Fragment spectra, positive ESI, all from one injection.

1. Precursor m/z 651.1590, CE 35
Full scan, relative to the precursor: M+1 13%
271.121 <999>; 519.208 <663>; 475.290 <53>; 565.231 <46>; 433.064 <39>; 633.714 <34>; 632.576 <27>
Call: Ranked ion formulas (unconfirmed): C26H35O17S+ (66% of fragment height). The first would be C26H34O17S as [M+H]+. If C26H35O17S+: fragments: 519.208 C23H35O13+, 271.121 C10H23O6S+. Elutes at 93.9 min.

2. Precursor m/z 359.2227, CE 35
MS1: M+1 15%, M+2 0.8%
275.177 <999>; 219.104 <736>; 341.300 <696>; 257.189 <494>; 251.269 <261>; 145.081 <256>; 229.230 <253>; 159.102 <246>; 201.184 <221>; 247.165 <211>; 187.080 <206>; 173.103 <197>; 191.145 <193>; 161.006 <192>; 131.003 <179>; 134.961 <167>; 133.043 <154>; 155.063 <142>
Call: Unknown. Elutes at 95.3 min.

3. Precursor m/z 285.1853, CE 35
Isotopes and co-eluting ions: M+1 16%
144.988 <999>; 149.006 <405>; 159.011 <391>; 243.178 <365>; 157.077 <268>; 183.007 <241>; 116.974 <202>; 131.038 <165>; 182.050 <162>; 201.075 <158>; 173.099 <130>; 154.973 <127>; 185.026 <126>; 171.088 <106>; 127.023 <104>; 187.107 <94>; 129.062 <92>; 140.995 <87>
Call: Not annotated. Elutes at 95.4 min.

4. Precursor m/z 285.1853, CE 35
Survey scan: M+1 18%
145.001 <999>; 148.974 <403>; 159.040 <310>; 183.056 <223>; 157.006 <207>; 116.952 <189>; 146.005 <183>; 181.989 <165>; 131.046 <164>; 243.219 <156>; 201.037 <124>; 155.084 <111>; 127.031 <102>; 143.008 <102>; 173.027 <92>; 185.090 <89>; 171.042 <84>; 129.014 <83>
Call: Tentative composition C19H25O2+. This scan alone may not settle the call. Some main peaks are unassigned, so the spectrum may be mixed. Elutes at 95.5 min.

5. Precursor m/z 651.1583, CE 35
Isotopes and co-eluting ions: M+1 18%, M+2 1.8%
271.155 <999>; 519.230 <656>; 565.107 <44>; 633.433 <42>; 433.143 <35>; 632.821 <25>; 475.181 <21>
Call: The ion is C29H31O17+. This scan alone may not settle the call. Elutes at 95.6 min.

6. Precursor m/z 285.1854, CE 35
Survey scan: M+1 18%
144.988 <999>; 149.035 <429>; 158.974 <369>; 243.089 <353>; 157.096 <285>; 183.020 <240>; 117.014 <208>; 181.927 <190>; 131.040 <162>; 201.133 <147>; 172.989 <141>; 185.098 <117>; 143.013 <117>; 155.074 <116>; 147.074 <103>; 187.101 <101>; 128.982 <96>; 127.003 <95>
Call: Tentative composition C19H25O2+. This scan alone may not settle the call. Some main peaks are unassigned, so the spectrum may be mixed. Elutes at 95.7 min.

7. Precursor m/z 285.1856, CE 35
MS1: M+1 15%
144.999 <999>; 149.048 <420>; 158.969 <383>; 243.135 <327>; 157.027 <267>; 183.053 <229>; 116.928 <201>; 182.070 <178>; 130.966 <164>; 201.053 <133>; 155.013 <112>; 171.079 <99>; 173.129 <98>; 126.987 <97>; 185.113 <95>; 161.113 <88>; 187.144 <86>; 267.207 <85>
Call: Tentative composition C19H25O2+. This scan alone may not settle the call. Some main peaks are unassigned, so the spectrum may be mixed. Elutes at 95.8 min.

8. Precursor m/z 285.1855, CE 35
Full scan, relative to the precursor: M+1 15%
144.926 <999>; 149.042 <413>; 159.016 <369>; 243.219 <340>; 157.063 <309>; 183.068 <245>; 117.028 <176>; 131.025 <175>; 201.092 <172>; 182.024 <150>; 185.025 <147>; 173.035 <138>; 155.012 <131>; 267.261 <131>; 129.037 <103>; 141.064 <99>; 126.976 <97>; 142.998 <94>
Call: Tentative composition C19H25O2+. This scan alone may not settle the call. Some main peaks are unassigned, so the spectrum may be mixed. Elutes at 95.8 min.

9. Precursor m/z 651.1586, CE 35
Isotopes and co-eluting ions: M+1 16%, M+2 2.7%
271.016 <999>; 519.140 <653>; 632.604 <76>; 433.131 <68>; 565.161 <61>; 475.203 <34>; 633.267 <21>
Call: Ranked ion formulas (unconfirmed): C20H36NaO22+ (73% of fragment height). Elutes at 96.1 min.

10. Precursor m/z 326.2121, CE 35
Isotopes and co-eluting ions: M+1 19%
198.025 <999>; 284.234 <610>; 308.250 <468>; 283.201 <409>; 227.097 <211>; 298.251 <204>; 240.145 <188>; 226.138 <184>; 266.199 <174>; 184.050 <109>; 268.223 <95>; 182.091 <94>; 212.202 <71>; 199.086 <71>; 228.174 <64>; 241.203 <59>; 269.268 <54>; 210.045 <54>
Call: Tentative composition C21H28NO2+. This scan alone may not settle the call. Some main peaks are unassigned, so the spectrum may be mixed. Elutes at 96.4 min.

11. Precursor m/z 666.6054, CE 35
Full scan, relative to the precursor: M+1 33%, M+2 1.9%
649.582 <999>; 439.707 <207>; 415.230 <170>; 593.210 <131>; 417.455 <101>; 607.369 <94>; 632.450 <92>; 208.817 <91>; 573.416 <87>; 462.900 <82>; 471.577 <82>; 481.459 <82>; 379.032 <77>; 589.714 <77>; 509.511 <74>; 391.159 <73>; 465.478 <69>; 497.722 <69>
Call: Tentative composition C41H80NO5+. This scan alone may not settle the call. Elutes at 97.7 min.

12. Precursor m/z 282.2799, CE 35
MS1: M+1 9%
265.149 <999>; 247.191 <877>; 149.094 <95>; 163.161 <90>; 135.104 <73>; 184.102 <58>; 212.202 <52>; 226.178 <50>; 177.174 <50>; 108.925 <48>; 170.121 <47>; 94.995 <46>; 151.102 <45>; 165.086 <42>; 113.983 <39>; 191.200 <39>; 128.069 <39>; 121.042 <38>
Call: Tentative composition C18H36NO+. This scan alone may not settle the call. Some main peaks are unassigned, so the spectrum may be mixed. Elutes at 98.4 min.

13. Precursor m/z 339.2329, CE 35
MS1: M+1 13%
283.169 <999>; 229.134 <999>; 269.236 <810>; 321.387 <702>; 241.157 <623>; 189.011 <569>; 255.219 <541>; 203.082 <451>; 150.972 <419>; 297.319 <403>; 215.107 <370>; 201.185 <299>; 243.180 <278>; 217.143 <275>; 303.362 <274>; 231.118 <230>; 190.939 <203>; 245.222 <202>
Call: Unassigned. Elutes at 98.5 min.

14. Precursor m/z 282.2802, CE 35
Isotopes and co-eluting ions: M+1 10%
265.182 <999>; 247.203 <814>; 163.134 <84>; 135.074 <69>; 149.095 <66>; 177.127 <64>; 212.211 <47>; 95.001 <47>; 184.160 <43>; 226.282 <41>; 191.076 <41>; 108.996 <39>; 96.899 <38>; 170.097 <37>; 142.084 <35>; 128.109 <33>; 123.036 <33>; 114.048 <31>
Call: The ion is C18H36NO+. This scan alone may not settle the call. Some main peaks are unassigned, so the spectrum may be mixed. Elutes at 98.8 min.

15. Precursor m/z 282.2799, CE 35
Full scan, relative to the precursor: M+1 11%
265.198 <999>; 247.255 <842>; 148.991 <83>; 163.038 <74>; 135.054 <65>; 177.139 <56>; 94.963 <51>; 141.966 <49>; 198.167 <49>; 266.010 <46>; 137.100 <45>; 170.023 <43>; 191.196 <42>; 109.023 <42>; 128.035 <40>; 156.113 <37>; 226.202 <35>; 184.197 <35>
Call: The ion is C18H36NO+. This scan alone may not settle the call. Some main peaks are unassigned, so the spectrum may be mixed. Elutes at 98.8 min.

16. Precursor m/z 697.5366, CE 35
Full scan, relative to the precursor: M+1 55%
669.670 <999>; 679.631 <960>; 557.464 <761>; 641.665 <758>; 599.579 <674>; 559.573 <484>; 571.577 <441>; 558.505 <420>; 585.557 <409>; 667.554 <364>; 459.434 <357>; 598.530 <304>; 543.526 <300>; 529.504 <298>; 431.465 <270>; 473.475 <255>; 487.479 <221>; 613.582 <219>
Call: Likely inorganic or metal-containing ion. Elutes at 99.3 min.

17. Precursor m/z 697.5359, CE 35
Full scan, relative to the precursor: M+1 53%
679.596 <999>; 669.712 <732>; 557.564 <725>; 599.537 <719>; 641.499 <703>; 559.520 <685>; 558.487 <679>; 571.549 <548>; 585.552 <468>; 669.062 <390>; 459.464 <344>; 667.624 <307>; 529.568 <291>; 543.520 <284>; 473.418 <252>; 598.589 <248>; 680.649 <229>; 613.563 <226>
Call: Likely inorganic or metal-containing ion. Elutes at 99.3 min.

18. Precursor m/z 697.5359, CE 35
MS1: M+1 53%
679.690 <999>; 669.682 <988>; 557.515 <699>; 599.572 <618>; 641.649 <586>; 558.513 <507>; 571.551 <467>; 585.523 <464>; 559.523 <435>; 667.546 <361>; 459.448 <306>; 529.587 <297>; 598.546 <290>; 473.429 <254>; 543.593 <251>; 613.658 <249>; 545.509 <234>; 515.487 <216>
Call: Likely inorganic or metal-containing ion. Elutes at 99.3 min.

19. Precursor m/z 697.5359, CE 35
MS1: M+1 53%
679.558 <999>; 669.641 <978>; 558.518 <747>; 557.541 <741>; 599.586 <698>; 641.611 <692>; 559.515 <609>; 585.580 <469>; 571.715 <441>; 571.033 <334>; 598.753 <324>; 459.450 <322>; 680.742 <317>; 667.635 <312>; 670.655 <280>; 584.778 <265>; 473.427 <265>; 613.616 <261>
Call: Likely inorganic or metal-containing ion. Elutes at 99.3 min.

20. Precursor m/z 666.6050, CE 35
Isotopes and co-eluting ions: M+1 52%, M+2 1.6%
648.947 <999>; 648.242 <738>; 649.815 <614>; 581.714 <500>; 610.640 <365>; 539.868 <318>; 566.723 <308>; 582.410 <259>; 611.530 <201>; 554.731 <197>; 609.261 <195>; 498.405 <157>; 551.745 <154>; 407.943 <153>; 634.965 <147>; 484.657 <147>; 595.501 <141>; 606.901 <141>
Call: Likely inorganic or metal-containing ion. Elutes at 99.6 min.

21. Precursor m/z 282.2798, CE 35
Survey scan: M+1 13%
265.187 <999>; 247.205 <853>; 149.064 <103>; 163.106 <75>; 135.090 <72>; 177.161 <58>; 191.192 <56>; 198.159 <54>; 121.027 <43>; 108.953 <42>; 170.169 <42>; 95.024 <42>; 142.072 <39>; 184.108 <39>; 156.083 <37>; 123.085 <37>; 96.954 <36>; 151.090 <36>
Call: Tentative composition C18H36NO+. This scan alone may not settle the call. Some main peaks are unassigned, so the spectrum may be mixed. Elutes at 99.8 min.

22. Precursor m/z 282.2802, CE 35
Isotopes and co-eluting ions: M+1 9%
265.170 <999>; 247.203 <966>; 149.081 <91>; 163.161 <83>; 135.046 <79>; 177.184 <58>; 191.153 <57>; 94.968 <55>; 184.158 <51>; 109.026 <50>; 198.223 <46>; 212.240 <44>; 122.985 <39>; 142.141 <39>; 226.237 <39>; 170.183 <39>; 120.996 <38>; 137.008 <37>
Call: Tentative composition C18H36NO+. This scan alone may not settle the call. Some main peaks are unassigned, so the spectrum may be mixed. Elutes at 99.9 min.

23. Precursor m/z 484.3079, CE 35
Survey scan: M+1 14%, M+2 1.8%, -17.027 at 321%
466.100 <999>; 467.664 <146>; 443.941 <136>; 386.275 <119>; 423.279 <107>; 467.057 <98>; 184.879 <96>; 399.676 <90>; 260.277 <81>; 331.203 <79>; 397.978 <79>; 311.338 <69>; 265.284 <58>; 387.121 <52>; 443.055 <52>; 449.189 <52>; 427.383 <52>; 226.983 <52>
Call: Tentative composition C26H46NO5S+. This scan alone may not settle the call. Some main peaks are unassigned, so the spectrum may be mixed. Elutes at 100.3 min.

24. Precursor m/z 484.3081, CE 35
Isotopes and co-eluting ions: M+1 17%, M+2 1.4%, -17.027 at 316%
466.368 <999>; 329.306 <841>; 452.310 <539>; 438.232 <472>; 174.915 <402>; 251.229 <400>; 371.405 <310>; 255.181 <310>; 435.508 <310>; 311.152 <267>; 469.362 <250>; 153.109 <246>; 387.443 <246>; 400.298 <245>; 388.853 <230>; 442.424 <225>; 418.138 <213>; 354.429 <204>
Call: Tentative composition C26H46NO5S+. This scan alone may not settle the call. Some main peaks are unassigned, so the spectrum may be mixed. Elutes at 100.3 min.

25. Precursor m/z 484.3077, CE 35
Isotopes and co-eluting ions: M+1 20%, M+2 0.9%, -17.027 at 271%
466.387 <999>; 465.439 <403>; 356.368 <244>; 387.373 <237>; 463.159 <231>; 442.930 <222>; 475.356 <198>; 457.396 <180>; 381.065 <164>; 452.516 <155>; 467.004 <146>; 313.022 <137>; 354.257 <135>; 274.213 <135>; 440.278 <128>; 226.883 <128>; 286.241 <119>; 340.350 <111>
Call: Tentative composition C26H46NO5S+. This scan alone may not settle the call. Some main peaks are unassigned, so the spectrum may be mixed. Elutes at 100.4 min.

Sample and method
Listed for the study as a whole: Petroselinum crispum, blank sample
MS platform: LTQ-FT (Thermo Fisher Scientific)
This injection: tissue: root; cultivar: Paramount; organism: Petroselinum crispum; treatment: cultivation shelf grown, 15N labeled
Data set: LC-MS analysis of parsley
Accession: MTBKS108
